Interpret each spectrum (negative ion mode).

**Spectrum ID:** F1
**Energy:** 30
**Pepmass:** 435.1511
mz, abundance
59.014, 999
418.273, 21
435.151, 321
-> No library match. Tentative formulas, best first: C19H23N4O8-, score 0.14. The spectrum may be mixed. It comes off at 181 s.

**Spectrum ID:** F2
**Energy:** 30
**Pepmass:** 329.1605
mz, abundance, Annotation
59.014, 999, C2H3O2-
87.009, 306, C3H3O3-
143.071, 373, C7H11O3-
162.153, 182, 
329.162, 611, precursor
-> Best ion formula, uncertain: C16H25O7-. A better scan would help confirm this. It comes off at 181 s.

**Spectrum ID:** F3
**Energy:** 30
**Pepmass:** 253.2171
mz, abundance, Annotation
113.024, 120, 
171.104, 100, 
209.155, 417, C13H21O2- (C3H8 lost)
253.216, 999, precursor
-> Ion C16H29O2-, likely [M-H]- of C16H30O2; structure open. The spectrum may be mixed. It comes off at 180 s.

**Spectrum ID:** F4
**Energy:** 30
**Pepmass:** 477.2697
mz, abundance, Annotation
59.014, 999, C2H3O2-
68.986, 184, 
97.066, 254, C6H9O-
240.092, 191, 
410.153, 179, 
432.355, 207, 
-> Best ion formula, uncertain: C23H41O10-. A better scan would help confirm this. The spectrum may be mixed. It comes off at 179 s.

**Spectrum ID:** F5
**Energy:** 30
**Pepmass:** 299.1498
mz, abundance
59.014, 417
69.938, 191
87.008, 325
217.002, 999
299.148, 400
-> Best ion formula, uncertain: C15H23O6-. This ion alone may not settle the call. The spectrum may be mixed. It comes off at 180 s.

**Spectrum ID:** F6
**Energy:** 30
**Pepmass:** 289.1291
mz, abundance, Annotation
52.945, 114, 
59.014, 999, C2H3O2-
71.103, 112, 
79.950, 124, 
87.009, 174, C3H3O3-
90.058, 100, 
149.977, 113, 
187.866, 130, 
289.129, 301, precursor
-> Composition C13H21O7-; not identified further. A better scan would help confirm this. The spectrum may be mixed. It comes off at 180 s.

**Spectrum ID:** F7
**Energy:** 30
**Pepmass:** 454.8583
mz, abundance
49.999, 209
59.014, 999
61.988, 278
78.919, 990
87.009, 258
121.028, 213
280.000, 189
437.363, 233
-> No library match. No formula scored well. The spectrum may be mixed. It comes off at 182 s.

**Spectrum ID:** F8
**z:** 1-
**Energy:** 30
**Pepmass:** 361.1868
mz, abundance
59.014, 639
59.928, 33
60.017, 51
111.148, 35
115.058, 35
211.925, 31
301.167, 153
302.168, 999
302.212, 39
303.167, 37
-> Best ion formula, uncertain: C17H29O8-. This ion alone may not settle the call. Much of the strong signal is not assigned to this ion. It comes off at 180 s.

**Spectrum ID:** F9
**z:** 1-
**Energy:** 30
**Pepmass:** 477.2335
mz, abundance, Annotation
53.006, 263, 
59.014, 999, C2H3O2-
61.988, 309, 
87.009, 288, C3H3O3-
97.066, 284, C6H9O-
99.045, 347, C5H7O2-
113.001, 264, 
113.061, 304, C6H9O2-
151.878, 244, 
253.153, 258, 
271.757, 277, 
-> Best ion formula, uncertain: C22H37O11-. A better scan would help confirm this. The spectrum may be mixed. It comes off at 181 s.

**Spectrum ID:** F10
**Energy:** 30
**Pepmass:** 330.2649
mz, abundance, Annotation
59.014, 999, C2H3O2-
66.062, 112, 
201.817, 126, 
271.120, 139, 
-> Best ion formula, uncertain: C18H36NO4-. It comes off at 180 s.

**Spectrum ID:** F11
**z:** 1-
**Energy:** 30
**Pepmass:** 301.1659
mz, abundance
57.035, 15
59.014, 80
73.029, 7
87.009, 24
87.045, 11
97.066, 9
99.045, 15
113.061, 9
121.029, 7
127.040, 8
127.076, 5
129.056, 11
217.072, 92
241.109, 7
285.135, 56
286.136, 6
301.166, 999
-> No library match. Tentative formulas, best first: C15H25O6-, score 0.54. If right, neutral C15H26O6, [M-H]-. If C15H25O6-: fragments: 285.135 C14H21O6-, 241.109 C12H17O5-, 217.072 C9H13O6-, 129.056 C6H9O3-, 127.076 C7H11O2-, 127.040 C6H7O3-, 121.029 C7H5O2-, 113.061 C6H9O2-, 99.045 C5H7O2-, 97.066 C6H9O-, 87.045 C4H7O2-, 87.009 C3H3O3-, 73.029 C3H5O2-, 59.014 C2H3O2-, 57.035 C3H5O-. It comes off at 182 s.

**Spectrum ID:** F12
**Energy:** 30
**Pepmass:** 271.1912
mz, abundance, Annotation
50.908, 494, 
59.014, 736, C2H3O2-
81.991, 422, 
83.039, 378, 
87.009, 873, C3H3O3-
271.192, 999, precursor
-> Best ion formula, uncertain: C15H27O4-. The spectrum may be mixed. It comes off at 179 s.

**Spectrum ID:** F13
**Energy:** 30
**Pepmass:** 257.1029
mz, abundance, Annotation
57.034, 670, C3H5O-
59.014, 949, C2H3O2-
87.009, 999, C3H3O3-
257.105, 977, precursor
-> Ion C12H17O6-, likely [M-H]- of C12H18O6; structure open. The spectrum may be mixed. It comes off at 180 s.

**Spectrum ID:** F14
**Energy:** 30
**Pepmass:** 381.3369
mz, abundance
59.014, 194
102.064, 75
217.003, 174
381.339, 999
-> Best ion formula, uncertain: C24H45O3-. A better scan would help confirm this. The spectrum may be mixed. It comes off at 182 s.

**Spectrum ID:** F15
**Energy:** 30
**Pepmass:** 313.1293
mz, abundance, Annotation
59.014, 999, C2H3O2-
148.019, 281, 
-> Best ion formula, uncertain: C15H21O7-. A better scan would help confirm this. The spectrum may be mixed. It comes off at 182 s.

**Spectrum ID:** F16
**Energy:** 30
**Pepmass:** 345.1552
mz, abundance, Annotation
59.014, 999, C2H3O2-
87.009, 423, C3H3O3-
99.045, 179, C5H7O2-
113.061, 209, C6H9O2-
345.156, 488, precursor
-> Best ion formula, uncertain: C16H25O8-. It comes off at 180 s.

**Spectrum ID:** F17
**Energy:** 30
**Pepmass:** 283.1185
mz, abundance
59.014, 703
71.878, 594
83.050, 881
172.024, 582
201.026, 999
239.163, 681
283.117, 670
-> Composition C14H19O6-; not identified further. A better scan would help confirm this. The spectrum may be mixed. It comes off at 182 s.

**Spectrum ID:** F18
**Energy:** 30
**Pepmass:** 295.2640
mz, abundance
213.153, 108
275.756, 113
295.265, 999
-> Composition C19H35O2-; not identified further. A better scan would help confirm this. It comes off at 179 s.

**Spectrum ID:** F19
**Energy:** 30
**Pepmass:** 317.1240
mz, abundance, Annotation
57.035, 367, C3H5O-
59.014, 999, C2H3O2-
87.009, 396, C3H3O3-
99.045, 834, C5H7O2-
113.061, 348, C6H9O2-
234.975, 196, 
235.972, 214, 
-> Composition C14H21O8-; not identified further. A better scan would help confirm this. The spectrum may be mixed. It comes off at 182 s.

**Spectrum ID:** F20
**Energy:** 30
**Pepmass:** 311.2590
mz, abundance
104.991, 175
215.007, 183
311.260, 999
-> Best ion formula, uncertain: C19H35O3-. A better scan would help confirm this. The spectrum may be mixed. It comes off at 182 s.

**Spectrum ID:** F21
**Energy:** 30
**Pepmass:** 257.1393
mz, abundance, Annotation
57.035, 332, C3H5O-
87.009, 407, C3H3O3-
153.093, 336, C9H13O2-
197.084, 266, 
257.141, 999, precursor
-> Composition C13H21O5-; not identified further. A better scan would help confirm this. The spectrum may be mixed. It comes off at 182 s.

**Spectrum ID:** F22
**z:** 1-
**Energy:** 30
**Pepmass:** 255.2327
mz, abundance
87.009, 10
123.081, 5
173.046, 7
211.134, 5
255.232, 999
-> Best ion formula, uncertain: C16H31O2-. A better scan would help confirm this. It comes off at 180 s.

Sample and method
Source: Caenorhabditis elegans
MS platform: Thermo Orbitrap ID-X Tribrid
Preparation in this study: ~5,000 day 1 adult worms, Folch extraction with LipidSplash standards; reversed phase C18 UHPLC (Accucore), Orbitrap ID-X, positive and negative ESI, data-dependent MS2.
Medium: NGM plates with OP50, 51 mM NaCl
Time: day 1 adult
Material: whole worms (day 1 adults)
Genotype: wild type
Method: negative mode lipidomics, C18
Dataset: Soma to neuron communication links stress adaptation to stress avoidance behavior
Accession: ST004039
